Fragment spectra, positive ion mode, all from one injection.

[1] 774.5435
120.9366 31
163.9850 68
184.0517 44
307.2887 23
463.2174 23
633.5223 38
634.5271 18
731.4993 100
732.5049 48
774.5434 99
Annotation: Tentatively the lipid PE O-38:5 (C43H78NO7P, [M+Na]+). This ion alone may not settle the call. Retention time: 12.2 min.
Annotated peaks: m/z 731.4993 C41H73NaO7P+ | m/z 774.5434 C43H78NNaO7P+ precursor

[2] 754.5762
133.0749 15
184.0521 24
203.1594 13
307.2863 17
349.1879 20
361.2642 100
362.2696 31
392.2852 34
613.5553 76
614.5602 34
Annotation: Tentative composition C43H81NO7P+. Retention time: 8.7 min.
Annotated peaks: m/z 613.5553 C41H73O3+

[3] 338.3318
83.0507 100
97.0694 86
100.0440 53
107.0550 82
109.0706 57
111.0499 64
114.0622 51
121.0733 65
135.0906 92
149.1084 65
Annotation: Unknown. Retention time: 8.8 min.

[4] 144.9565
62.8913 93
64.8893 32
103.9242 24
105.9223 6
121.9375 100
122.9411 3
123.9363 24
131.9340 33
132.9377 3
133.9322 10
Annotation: Reads as inorganic or metal-containing ion. Retention time: 12.2 min.

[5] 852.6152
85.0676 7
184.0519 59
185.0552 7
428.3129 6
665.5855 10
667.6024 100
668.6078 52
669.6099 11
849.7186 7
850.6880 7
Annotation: Tentative composition C48H87NO9P+. Retention time: 9.7 min.
Annotated peaks: m/z 428.3129 C20H47NO6P+ | m/z 667.6024 C45H79O3+ | m/z 668.6078 C45H80O3+•

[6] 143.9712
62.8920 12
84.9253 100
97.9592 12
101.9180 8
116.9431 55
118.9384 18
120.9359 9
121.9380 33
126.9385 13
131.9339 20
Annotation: Reads as inorganic or metal-containing ion. Retention time: 12.3 min.

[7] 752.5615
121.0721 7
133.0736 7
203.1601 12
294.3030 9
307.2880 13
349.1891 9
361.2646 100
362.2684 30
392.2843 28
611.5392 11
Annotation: Tentatively the lipid PE O-38:5 (C43H78NO7P, [M+H]+). A better scan would help confirm this. Retention time: 12.2 min.
Annotated peaks: m/z 611.5392 C41H71O3+

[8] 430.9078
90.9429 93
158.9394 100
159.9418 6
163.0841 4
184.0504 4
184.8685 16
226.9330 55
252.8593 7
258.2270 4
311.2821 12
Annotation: Reads as inorganic or metal-containing ion. Retention time: 12.2 min.

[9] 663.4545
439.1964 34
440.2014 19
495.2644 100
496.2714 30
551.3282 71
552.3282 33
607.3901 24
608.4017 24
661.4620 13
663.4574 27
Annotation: Likely Tris(2,4-di-tert-butylphenyl)phosphate, CC(C)(C)c1ccc(OP(=O)(Oc2ccc(C(C)(C)C)cc2C(C)(C)C)Oc2ccc(C(C)(C)C)cc2C(C)(C)C)c(C(C)(C)C)c1 (C42H63O4P, [M+H]+). Likely class: Organic phosphoric acids and derivatives. Retention time: 11.1 min.
Chance of each structure for C42H63O4P [M+H]+: 0.80 Tris(2,4-di-tert-butylphenyl)phosphate, CC(C)(C)c1ccc(OP(=O)(Oc2ccc(C(C)(C)C)cc2C(C)(C)C)Oc2ccc(C(C)(C)C)cc2C(C)(C)C)c(C(C)(C)C)c1 | 0.20 other
Annotated peaks: m/z 495.2644 C30H40O4P+ | m/z 551.3282 C34H48O4P+ | m/z 607.3901 C38H56O4P+ | m/z 663.4574 C42H64O4P+ precursor

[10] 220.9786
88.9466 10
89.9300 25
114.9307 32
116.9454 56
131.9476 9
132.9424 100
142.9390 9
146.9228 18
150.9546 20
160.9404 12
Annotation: Reads as inorganic or metal-containing ion. Retention time: 12.5 min.

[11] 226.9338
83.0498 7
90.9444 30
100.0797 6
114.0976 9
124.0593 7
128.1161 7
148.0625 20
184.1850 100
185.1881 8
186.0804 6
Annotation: Reads as inorganic or metal-containing ion. A better scan would help confirm this. Retention time: 12.2 min.

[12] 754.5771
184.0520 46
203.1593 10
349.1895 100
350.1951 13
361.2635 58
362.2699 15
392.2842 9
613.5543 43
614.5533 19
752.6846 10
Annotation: Not annotated. Retention time: 9.3 min.

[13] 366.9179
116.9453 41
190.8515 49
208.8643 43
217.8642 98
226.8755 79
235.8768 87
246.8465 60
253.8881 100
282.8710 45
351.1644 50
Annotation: Reads as inorganic or metal-containing ion. Retention time: 12.5 min.

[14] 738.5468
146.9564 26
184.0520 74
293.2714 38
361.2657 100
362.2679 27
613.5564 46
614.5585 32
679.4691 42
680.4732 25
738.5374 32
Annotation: No confident match or formula. Retention time: 9.2 min.

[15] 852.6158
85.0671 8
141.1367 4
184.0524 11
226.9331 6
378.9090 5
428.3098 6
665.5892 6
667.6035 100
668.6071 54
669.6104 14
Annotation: Tentative composition C48H87NO9P+. Retention time: 12.2 min.
Annotated peaks: m/z 667.6035 C45H79O3+

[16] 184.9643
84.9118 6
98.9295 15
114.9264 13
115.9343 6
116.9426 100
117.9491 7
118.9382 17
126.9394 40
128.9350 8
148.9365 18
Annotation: Reads as inorganic or metal-containing ion. Retention time: 12.3 min.

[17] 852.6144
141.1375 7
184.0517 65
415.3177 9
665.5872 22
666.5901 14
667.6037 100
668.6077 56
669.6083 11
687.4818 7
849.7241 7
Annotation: Tentative composition C48H87NO9P+. Retention time: 9.1 min.
Annotated peaks: m/z 665.5872 C45H77O3+ | m/z 667.6037 C45H79O3+

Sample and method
Acquired on: maXis
Run type: blank
Method: C18 reverse phase, ESI positive, maXis
Title: Sarcophyton coral samples from Palau
Accession: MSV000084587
